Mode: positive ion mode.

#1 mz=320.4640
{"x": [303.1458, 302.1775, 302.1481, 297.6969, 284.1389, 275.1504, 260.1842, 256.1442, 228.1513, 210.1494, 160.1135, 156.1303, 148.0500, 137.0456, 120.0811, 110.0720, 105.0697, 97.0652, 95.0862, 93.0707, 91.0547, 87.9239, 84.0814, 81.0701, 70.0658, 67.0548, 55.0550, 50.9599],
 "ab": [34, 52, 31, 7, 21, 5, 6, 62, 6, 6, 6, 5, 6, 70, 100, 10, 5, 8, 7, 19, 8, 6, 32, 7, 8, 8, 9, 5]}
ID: Fragments with one fitting formula: 120.0811 C8H10N+, 95.0862 C7H11+, 93.0707 C7H9+, 91.0547 C7H7+, 84.0814 C5H10N+, 81.0701 C6H9+, 70.0658 C4H8N+, 67.0548 C5H7+, 55.0550 C4H7+. Possible markers: 120.0811 (phenylalanine immonium), 84.0814 (lysine or pipecolate immonium). Eluted at 3.4 min.

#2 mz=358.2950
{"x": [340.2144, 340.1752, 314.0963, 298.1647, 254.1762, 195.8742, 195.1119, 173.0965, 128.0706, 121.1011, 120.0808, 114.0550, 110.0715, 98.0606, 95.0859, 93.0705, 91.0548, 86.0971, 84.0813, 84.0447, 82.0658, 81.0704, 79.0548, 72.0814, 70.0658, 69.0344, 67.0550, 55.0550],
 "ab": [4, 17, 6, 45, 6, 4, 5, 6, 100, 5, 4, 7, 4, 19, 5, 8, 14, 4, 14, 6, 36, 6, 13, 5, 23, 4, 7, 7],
 "ann": ["", "", "", "", "", "", "", "C12H13O+", "C6H10NO2+", "C9H13+", "C8H10N+", "C5H8NO2+", "", "C5H8NO+", "C7H11+", "C7H9+", "C7H7+", "C5H12N+", "C5H10N+", "C4H6NO+", "C5H8N+", "C6H9+", "C6H7+", "C4H10N+", "C4H8N+", "C4H5O+", "C5H7+", "C4H7+"]}
ID: Best ion formula, uncertain: C20H40NO4+. A better scan would help confirm this. Eluted at 3.4 min.

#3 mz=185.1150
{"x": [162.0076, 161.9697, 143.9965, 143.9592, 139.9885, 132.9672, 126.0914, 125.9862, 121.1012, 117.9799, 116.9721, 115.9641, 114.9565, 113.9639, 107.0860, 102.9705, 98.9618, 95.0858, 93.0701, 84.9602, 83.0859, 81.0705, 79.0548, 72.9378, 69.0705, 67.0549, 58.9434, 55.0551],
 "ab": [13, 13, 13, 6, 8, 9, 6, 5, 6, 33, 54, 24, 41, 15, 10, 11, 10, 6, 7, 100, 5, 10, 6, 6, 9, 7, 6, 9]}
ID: Likely inorganic or metal-containing ion. A better scan would help confirm this. Eluted at 3.5 min.

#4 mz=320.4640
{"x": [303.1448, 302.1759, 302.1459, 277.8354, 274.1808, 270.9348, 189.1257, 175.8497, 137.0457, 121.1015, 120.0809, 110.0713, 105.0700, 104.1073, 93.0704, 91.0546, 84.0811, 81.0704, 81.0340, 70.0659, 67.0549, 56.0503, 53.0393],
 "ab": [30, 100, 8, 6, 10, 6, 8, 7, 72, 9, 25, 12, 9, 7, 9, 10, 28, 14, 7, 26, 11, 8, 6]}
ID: Fragments with one fitting formula: 120.0809 C8H10N+, 105.0700 C8H9+, 104.1073 C5H14NO+, 93.0704 C7H9+, 91.0546 C7H7+, 84.0811 C5H10N+, 81.0704 C6H9+, 70.0659 C4H8N+, 67.0549 C5H7+, 56.0503 C3H6N+, 53.0393 C4H5+. Possible markers: 120.0809 (phenylalanine immonium), 84.0811 (lysine or pipecolate immonium), 70.0659 (proline immonium). Eluted at 3.5 min.

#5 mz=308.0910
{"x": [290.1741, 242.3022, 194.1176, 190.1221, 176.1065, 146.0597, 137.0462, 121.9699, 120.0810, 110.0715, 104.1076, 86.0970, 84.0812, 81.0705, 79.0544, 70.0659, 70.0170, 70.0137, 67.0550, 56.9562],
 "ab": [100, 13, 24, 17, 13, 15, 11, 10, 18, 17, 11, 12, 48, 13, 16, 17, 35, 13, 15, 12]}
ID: Best ion formula, uncertain: C17H11N5Na+. A better scan would help confirm this. Eluted at 3.5 min.

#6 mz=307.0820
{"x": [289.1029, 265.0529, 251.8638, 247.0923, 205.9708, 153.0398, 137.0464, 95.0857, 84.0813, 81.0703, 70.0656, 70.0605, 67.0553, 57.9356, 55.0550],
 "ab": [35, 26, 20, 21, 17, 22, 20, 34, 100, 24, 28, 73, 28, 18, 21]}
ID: Fragments with one fitting formula: 95.0857 C7H11+, 84.0813 C5H10N+, 81.0703 C6H9+, 70.0656 C4H8N+, 67.0553 C5H7+, 55.0550 C4H7+. Possible markers: 84.0813 (lysine or pipecolate immonium), 70.0656 (proline immonium). Eluted at 3.4 min.

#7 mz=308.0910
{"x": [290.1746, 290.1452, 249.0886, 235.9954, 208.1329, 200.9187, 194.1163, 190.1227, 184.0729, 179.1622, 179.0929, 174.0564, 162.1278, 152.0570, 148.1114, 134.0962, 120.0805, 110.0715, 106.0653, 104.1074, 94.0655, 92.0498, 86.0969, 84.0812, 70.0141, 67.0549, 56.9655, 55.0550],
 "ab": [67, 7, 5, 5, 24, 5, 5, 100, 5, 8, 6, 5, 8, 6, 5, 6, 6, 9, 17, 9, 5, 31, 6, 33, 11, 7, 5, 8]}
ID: Best ion formula, uncertain: C17H11N5Na+. A better scan would help confirm this. Eluted at 3.4 min.

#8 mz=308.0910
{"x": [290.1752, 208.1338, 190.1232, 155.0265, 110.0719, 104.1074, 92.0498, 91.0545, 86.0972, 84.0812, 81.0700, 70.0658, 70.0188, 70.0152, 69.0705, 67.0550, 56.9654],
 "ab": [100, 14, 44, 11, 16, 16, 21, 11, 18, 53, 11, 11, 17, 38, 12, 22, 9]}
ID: Best ion formula, uncertain: C17H11N5Na+. A better scan would help confirm this. Eluted at 3.4 min.

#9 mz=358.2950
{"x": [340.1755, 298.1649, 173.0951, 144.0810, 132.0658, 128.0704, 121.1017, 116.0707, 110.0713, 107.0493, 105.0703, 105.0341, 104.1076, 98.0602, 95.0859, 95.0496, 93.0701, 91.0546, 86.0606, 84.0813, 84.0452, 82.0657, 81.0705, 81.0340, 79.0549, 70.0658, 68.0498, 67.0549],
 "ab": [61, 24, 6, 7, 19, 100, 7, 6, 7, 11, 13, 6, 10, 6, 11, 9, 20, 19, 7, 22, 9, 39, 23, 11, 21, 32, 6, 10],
 "ann": ["", "", "C12H13O+", "C10H10N+", "C5H10NO3+", "C6H10NO2+", "C9H13+", "C5H10NO2+", "", "C7H7O+", "C8H9+", "C7H5O+", "C5H14NO+", "C5H8NO+", "C7H11+", "C6H7O+", "C7H9+", "C7H7+", "C4H8NO+", "C5H10N+", "C4H6NO+", "C5H8N+", "C6H9+", "C5H5O+", "C6H7+", "C4H8N+", "C4H6N+", "C5H7+"]}
ID: Best ion formula, uncertain: C20H40NO4+. A better scan would help confirm this. Eluted at 3.5 min.

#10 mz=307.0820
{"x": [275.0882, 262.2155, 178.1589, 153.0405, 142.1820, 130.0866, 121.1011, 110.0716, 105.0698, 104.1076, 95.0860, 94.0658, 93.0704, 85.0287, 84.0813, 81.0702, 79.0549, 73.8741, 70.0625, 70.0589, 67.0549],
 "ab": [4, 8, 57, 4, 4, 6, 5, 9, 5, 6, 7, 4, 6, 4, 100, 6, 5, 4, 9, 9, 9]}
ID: Fragments with one fitting formula: 104.1076 C5H14NO+, 95.0860 C7H11+, 93.0704 C7H9+, 84.0813 C5H10N+, 81.0702 C6H9+, 79.0549 C6H7+, 67.0549 C5H7+. Possible markers: 84.0813 (lysine or pipecolate immonium). Eluted at 3.4 min.

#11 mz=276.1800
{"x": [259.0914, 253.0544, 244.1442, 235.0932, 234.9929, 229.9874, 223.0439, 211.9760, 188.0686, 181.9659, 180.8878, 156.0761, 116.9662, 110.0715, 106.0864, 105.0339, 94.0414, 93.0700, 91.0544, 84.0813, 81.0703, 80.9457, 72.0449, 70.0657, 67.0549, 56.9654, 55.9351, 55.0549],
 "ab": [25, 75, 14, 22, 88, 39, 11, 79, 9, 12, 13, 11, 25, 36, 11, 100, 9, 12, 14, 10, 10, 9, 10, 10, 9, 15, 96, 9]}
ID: Ion formula C13H26NO5+; adduct and structure open. A better scan would help confirm this. Some main peaks are unassigned, so the spectrum may be mixed. Eluted at 3.5 min.

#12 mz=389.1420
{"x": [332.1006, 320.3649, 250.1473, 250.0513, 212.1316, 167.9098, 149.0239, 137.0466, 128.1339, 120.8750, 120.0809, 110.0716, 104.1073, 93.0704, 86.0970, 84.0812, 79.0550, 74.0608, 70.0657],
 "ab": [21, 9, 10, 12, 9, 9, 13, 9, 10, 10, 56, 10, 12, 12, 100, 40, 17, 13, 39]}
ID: Fragments with one fitting formula: 120.0809 C8H10N+, 104.1073 C5H14NO+, 93.0704 C7H9+, 86.0970 C5H12N+, 84.0812 C5H10N+, 79.0550 C6H7+, 74.0608 C3H8NO+, 70.0657 C4H8N+. Possible markers: 120.0809 (phenylalanine immonium), 86.0970 (leucine or isoleucine immonium), 84.0812 (lysine or pipecolate immonium). Eluted at 3.5 min.

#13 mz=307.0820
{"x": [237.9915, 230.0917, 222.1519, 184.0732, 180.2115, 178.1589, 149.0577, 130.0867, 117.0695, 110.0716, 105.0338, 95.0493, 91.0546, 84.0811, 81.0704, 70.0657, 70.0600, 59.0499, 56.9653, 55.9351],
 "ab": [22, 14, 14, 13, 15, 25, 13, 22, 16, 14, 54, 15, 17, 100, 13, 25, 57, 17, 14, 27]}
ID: Best ion formula, uncertain: C16H11N4O3+. The call may need more than this one scan. Eluted at 3.5 min.

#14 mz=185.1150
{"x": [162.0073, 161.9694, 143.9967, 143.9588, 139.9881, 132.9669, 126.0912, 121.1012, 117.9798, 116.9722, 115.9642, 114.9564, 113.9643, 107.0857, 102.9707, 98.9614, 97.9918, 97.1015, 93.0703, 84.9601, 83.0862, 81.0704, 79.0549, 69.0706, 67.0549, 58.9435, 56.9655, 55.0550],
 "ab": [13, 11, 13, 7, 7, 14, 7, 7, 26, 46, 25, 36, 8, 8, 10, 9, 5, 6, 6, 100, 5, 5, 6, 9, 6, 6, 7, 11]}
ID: Likely inorganic or metal-containing ion. A better scan would help confirm this. Eluted at 3.5 min.

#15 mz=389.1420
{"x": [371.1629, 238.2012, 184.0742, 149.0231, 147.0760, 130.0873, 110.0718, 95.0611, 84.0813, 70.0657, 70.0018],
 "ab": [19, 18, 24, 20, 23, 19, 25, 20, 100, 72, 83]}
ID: Fragments with one fitting formula: 147.0760 C5H11N2O3+, 95.0611 C5H7N2+, 84.0813 C5H10N+, 70.0657 C4H8N+. Possible markers: 84.0813 (lysine or pipecolate immonium), 70.0657 (proline immonium). Eluted at 3.4 min.

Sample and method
Organism: Papio
Mass spectrometer: Q Exactive
Preparation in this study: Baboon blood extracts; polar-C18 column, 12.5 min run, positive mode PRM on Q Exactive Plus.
Material: blood
Method: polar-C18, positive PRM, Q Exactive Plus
Dataset: Massive UTEP BB Pos PRM 04192019
